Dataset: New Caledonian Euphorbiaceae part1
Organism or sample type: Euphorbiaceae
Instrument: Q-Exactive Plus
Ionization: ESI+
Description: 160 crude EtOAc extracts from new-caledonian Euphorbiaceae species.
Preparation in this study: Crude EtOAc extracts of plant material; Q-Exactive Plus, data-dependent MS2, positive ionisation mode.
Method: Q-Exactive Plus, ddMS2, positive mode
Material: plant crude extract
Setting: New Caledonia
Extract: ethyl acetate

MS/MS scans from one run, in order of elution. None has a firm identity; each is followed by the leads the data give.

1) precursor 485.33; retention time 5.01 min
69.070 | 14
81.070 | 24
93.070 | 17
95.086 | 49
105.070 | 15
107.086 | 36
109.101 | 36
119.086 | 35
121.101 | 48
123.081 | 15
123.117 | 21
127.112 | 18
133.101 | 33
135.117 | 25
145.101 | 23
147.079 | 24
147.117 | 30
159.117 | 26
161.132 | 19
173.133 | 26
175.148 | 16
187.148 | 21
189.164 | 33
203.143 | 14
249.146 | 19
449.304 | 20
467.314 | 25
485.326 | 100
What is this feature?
Fragments with one fitting formula: 123.081 C8H11O+, 119.086 C9H11+, 109.101 C8H13+, 107.086 C8H11+, 105.070 C8H9+, 95.086 C7H11+, 93.070 C7H9+, 81.070 C6H9+, 69.070 C5H9+.

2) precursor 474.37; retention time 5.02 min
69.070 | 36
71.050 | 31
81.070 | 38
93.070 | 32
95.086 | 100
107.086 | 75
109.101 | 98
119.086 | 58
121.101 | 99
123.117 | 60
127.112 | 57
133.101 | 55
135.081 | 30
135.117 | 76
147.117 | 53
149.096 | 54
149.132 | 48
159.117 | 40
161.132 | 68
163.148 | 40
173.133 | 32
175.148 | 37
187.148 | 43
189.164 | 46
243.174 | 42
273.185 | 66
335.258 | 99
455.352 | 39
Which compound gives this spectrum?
Fragments with one fitting formula: 163.148 C12H19+, 135.081 C9H11O+, 119.086 C9H11+, 109.101 C8H13+, 107.086 C8H11+, 95.086 C7H11+, 93.070 C7H9+, 81.070 C6H9+, 71.050 C4H7O+, 69.070 C5H9+.

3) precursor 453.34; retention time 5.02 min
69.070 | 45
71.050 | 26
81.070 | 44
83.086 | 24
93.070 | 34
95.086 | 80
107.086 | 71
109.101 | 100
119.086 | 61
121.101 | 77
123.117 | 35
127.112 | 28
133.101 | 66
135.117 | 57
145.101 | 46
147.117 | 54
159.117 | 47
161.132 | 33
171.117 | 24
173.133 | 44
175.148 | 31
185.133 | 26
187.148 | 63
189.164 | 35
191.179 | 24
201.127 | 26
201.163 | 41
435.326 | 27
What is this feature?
Fragments with one fitting formula: 171.117 C13H15+, 127.112 C8H15O+, 119.086 C9H11+, 109.101 C8H13+, 107.086 C8H11+, 95.086 C7H11+, 93.070 C7H9+, 83.086 C6H11+, 81.070 C6H9+, 71.050 C4H7O+, 69.070 C5H9+.

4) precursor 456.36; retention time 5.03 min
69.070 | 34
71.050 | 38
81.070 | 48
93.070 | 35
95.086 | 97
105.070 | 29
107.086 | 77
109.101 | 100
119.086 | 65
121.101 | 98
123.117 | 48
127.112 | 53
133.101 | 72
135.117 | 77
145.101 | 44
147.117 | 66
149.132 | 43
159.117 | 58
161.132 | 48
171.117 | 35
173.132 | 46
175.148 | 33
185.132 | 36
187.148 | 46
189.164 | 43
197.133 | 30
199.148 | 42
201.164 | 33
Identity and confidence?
Fragments with one fitting formula: 171.117 C13H15+, 127.112 C8H15O+, 119.086 C9H11+, 109.101 C8H13+, 107.086 C8H11+, 105.070 C8H9+, 95.086 C7H11+, 93.070 C7H9+, 81.070 C6H9+, 71.050 C4H7O+, 69.070 C5H9+.

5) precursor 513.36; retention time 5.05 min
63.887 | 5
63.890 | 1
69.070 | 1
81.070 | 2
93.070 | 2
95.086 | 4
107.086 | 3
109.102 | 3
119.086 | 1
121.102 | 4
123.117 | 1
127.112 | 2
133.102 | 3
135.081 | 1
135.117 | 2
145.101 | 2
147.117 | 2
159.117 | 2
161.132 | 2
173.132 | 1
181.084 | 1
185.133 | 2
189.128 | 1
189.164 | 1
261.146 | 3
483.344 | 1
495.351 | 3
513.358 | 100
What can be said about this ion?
Fragments with one fitting formula: 135.081 C9H11O+, 127.112 C8H15O+, 119.086 C9H11+, 109.102 C8H13+, 107.086 C8H11+, 95.086 C7H11+, 93.070 C7H9+, 81.070 C6H9+, 69.070 C5H9+.

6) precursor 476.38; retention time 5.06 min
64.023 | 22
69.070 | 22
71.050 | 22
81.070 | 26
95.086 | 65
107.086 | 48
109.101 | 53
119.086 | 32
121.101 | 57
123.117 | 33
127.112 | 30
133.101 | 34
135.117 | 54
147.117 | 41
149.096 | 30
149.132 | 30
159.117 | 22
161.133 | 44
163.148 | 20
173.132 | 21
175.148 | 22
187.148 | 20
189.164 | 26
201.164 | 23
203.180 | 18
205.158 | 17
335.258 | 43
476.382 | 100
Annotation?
Best ion formula, uncertain: C30H51O4+. What was isolated is the M+1 isotope of that ion.

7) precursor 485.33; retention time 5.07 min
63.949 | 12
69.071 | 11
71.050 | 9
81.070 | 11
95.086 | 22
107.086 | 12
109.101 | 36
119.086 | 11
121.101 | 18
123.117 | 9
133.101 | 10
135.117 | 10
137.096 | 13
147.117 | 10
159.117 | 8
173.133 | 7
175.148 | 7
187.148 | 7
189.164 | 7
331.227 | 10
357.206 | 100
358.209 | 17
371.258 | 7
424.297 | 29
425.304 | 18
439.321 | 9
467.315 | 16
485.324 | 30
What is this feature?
Fragments with one fitting formula: 119.086 C9H11+, 109.101 C8H13+, 107.086 C8H11+, 95.086 C7H11+, 81.070 C6H9+, 71.050 C4H7O+, 69.071 C5H9+.

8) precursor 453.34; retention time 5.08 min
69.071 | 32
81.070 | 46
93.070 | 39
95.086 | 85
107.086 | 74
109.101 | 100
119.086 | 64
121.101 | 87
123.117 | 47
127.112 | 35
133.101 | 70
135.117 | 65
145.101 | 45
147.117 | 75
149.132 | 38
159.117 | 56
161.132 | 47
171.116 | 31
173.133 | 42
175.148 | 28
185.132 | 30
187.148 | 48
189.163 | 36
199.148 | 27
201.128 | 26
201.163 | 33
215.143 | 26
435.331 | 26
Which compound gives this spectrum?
Fragments with one fitting formula: 171.116 C13H15+, 119.086 C9H11+, 109.101 C8H13+, 107.086 C8H11+, 95.086 C7H11+, 93.070 C7H9+, 81.070 C6H9+, 69.071 C5H9+.

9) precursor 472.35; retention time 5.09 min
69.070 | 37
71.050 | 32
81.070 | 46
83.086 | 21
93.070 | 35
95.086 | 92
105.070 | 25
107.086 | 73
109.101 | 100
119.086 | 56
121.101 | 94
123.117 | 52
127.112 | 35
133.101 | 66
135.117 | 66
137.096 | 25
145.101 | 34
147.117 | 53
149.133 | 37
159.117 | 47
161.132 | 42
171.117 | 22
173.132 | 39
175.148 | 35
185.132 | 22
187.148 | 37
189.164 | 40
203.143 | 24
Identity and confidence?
Ion C30H47O4+, likely [M+H]+ of C30H46O4; structure open. What was isolated is the M+1 isotope of that ion.

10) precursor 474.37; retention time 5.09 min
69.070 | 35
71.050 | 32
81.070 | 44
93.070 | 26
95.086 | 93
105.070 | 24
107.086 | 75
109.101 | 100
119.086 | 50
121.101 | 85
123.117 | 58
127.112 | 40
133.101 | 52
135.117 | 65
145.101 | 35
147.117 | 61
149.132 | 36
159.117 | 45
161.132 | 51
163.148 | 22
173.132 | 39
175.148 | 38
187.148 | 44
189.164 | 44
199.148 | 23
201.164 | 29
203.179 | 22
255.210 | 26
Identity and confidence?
Fragments with one fitting formula: 163.148 C12H19+, 119.086 C9H11+, 109.101 C8H13+, 107.086 C8H11+, 105.070 C8H9+, 95.086 C7H11+, 93.070 C7H9+, 81.070 C6H9+, 71.050 C4H7O+, 69.070 C5H9+.

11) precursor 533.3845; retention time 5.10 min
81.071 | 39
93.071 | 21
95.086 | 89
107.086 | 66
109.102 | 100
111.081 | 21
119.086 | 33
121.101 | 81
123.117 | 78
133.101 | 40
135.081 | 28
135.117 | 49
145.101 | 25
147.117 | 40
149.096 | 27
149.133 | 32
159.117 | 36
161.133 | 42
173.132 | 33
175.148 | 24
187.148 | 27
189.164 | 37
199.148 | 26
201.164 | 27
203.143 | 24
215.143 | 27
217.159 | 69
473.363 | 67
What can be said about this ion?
Fragments with one fitting formula: 149.096 C10H13O+, 135.081 C9H11O+, 119.086 C9H11+, 111.081 C7H11O+, 109.102 C8H13+, 107.086 C8H11+, 95.086 C7H11+, 93.071 C7H9+, 81.071 C6H9+.

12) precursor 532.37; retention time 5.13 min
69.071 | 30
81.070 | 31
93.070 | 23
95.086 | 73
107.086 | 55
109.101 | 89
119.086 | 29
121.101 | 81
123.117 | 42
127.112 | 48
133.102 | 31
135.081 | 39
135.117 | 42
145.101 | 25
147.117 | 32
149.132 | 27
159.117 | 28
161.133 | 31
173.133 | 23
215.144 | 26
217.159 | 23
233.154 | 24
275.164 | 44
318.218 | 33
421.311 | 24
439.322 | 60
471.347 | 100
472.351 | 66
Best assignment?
Fragments with one fitting formula: 135.081 C9H11O+, 127.112 C8H15O+, 119.086 C9H11+, 109.101 C8H13+, 107.086 C8H11+, 95.086 C7H11+, 93.070 C7H9+, 81.070 C6H9+, 69.071 C5H9+.

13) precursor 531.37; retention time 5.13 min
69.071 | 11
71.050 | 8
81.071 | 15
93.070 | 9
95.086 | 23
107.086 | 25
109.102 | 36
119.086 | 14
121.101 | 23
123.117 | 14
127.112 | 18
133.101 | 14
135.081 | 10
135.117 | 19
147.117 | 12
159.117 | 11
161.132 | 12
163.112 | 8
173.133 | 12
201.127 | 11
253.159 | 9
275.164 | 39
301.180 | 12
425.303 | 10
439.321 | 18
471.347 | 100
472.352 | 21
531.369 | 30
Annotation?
Fragments with one fitting formula: 163.112 C11H15O+, 135.081 C9H11O+, 127.112 C8H15O+, 119.086 C9H11+, 109.102 C8H13+, 107.086 C8H11+, 95.086 C7H11+, 93.070 C7H9+, 81.071 C6H9+, 71.050 C4H7O+, 69.071 C5H9+.

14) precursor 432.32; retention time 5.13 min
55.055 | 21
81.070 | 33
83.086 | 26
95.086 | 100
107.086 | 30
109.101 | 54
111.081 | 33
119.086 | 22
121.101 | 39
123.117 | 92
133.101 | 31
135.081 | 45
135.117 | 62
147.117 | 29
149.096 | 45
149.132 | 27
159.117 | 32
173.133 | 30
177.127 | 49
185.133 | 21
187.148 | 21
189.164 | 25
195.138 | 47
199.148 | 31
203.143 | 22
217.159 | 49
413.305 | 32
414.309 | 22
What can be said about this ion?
Best ion formula, uncertain: C27H43O4+. What was isolated is the M+1 isotope of that ion.

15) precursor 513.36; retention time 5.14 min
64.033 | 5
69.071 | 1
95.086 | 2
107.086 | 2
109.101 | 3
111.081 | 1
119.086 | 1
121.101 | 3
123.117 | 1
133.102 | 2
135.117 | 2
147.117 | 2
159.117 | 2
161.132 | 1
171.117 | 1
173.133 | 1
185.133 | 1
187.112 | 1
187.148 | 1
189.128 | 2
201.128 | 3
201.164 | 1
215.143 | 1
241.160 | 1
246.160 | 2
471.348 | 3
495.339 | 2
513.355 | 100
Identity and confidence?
Fragments with one fitting formula: 171.117 C13H15+, 119.086 C9H11+, 111.081 C7H11O+, 109.101 C8H13+, 107.086 C8H11+, 95.086 C7H11+, 69.071 C5H9+.

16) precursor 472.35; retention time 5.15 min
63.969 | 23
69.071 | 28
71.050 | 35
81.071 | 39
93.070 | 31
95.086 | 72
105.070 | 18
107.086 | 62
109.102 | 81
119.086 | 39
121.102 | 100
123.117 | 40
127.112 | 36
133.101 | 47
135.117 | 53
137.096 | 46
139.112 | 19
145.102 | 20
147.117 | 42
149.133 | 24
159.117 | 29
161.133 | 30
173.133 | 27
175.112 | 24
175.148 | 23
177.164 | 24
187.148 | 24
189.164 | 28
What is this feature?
Ion C30H47O4+, likely [M+H]+ of C30H46O4; structure open. What was isolated is the M+1 isotope of that ion.

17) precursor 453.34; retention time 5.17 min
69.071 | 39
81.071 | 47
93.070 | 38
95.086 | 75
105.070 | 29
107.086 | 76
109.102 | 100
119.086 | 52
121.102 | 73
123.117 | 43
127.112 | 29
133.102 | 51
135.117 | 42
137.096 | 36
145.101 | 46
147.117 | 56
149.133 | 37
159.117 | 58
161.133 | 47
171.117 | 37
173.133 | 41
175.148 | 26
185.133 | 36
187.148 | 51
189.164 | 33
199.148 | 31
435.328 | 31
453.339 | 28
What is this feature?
Fragments with one fitting formula: 171.117 C13H15+, 137.096 C9H13O+, 127.112 C8H15O+, 119.086 C9H11+, 109.102 C8H13+, 107.086 C8H11+, 105.070 C8H9+, 95.086 C7H11+, 93.070 C7H9+, 81.071 C6H9+, 69.071 C5H9+.

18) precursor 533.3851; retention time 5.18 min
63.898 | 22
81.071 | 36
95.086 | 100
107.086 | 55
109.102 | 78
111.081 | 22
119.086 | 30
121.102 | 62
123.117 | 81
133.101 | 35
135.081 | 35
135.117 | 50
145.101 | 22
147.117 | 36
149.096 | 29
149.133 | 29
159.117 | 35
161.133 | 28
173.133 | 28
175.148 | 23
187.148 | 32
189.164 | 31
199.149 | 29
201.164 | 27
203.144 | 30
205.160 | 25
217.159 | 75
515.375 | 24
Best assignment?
Fragments with one fitting formula: 149.096 C10H13O+, 135.081 C9H11O+, 119.086 C9H11+, 111.081 C7H11O+, 109.102 C8H13+, 107.086 C8H11+, 95.086 C7H11+, 81.071 C6H9+.

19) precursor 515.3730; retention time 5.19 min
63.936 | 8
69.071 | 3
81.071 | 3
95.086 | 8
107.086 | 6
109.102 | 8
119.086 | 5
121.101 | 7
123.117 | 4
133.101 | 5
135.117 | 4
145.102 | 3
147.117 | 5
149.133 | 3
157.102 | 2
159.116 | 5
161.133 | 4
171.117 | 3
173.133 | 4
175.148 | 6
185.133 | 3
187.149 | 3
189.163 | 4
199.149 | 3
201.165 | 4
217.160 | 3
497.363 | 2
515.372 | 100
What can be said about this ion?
Fragments with one fitting formula: 171.117 C13H15+, 157.102 C12H13+, 119.086 C9H11+, 109.102 C8H13+, 107.086 C8H11+, 95.086 C7H11+, 81.071 C6H9+, 69.071 C5H9+.
